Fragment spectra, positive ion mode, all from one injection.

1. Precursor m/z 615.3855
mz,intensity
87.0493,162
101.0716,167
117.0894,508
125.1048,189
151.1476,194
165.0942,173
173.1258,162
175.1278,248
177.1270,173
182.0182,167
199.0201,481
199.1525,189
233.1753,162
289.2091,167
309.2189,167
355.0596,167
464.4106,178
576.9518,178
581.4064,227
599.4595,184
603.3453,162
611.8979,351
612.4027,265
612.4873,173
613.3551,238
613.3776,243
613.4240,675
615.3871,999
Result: By mass alone: 151.1476 C11H19+. Elutes at 8.1 min.

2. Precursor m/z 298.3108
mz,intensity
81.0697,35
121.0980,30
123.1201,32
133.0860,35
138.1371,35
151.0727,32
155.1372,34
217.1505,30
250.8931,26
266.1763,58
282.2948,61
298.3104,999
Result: Best ion formula, uncertain: C19H40NO+. A better scan would help confirm this. Elutes at 8.5 min.

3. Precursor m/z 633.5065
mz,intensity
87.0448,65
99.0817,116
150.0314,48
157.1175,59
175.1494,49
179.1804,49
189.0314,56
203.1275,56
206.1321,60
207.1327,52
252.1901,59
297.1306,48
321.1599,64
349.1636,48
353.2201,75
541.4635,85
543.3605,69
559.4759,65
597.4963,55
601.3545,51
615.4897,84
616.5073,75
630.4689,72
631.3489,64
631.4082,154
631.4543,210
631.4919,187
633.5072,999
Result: Best ion formula, uncertain: C39H69O6+. A better scan would help confirm this. Elutes at 8.6 min.

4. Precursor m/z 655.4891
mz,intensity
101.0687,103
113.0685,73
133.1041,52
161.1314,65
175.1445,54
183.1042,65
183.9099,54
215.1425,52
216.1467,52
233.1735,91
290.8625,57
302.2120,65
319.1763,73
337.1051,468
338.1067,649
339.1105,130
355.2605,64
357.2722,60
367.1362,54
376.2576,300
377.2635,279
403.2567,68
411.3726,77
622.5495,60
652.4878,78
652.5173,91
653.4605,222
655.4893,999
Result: Best ion formula, uncertain: C39H68NaO6+. Another ion of the same compound would help confirm this. Elutes at 8.7 min.

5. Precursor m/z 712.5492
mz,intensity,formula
82.0725,51,
87.0434,198,C4H7O2+
101.0656,50,
107.0853,54,C8H11+
133.1008,55,C10H13+
159.1203,57,
161.1317,77,C12H17+
173.1325,62,C13H17+
175.1455,65,
201.1650,258,
203.1774,52,
215.1804,114,
238.1528,79,
239.1756,50,
249.1049,54,
252.1651,56,
321.2608,96,
339.2666,89,C24H35O+
366.1369,71,
413.2822,50,
414.3005,999,C26H40NO3+
415.3053,399,
416.3063,64,
694.5463,85,
709.4760,74,
709.5082,70,
710.5128,83,
710.6628,63,
Result: Best ion formula, uncertain: C44H74NO6+. Elutes at 8.8 min.
Ranked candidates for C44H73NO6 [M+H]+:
  CCCCCC=CCC=CCCCCCCCC(=O)OC1CCC2(C)C(CCC3C2CC(O)C2(C)C(C(C)CCC(=O)NCC(=O)O)CCC32)C1 (0.21)
  other (0.79)

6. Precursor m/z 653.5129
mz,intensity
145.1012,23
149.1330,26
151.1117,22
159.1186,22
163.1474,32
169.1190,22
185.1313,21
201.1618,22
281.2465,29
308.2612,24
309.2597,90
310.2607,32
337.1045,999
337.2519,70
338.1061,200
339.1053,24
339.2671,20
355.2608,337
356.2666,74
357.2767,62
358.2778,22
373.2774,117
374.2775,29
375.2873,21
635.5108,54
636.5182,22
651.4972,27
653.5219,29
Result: Likely formula C42H68O5 ([M+H]+, ion C42H69O5+). Elutes at 9.4 min.

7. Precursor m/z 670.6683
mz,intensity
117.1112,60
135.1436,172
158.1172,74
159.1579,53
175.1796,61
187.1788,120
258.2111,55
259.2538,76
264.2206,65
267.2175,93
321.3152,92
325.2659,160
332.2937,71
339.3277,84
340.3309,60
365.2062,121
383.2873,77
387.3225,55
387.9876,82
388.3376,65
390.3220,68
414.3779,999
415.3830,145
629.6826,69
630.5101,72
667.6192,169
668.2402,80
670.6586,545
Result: By mass alone: 158.1172 C8H16NO2+. Elutes at 9.6 min.

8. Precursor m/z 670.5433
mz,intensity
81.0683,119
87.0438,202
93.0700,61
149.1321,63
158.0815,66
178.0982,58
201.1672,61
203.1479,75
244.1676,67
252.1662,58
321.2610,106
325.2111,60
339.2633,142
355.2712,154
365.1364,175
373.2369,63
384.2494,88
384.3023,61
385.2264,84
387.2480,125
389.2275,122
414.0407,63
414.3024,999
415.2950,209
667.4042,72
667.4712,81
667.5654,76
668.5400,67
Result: Best ion formula, uncertain: C42H72NO5+. A better scan would help confirm this. Elutes at 9.6 min.

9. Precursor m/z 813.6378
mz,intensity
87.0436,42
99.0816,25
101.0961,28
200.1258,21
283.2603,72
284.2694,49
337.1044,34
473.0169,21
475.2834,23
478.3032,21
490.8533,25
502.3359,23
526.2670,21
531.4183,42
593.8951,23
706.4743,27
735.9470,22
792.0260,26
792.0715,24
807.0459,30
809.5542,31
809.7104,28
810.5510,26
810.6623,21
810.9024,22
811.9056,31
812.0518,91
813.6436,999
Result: By mass alone: 101.0961 C6H13O+, 87.0436 C4H7O2+. Elutes at 10.6 min.

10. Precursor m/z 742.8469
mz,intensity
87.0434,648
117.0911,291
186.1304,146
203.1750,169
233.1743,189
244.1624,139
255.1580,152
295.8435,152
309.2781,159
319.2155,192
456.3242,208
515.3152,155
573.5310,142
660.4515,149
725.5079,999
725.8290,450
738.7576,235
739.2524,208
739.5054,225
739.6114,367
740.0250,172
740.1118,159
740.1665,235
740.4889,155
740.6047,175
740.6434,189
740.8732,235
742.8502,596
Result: By mass alone: 117.0911 C6H13O2+, 87.0434 C4H7O2+. Elutes at 10.9 min.

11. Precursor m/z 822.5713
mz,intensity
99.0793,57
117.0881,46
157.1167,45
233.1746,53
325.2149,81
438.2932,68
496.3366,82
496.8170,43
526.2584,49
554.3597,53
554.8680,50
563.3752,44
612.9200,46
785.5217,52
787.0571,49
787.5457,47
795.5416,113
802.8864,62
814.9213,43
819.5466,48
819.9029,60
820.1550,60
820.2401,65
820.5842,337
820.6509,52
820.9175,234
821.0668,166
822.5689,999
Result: Unknown. Elutes at 11.0 min.

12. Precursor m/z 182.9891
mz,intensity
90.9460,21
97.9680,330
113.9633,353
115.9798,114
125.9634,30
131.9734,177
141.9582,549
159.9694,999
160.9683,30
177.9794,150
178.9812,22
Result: Likely inorganic or metal-containing ion. Elutes at 11.2 min.

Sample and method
Source: Homo sapiens
MS platform: maXis
This injection: material: feces
Data set: Danone fermentation study
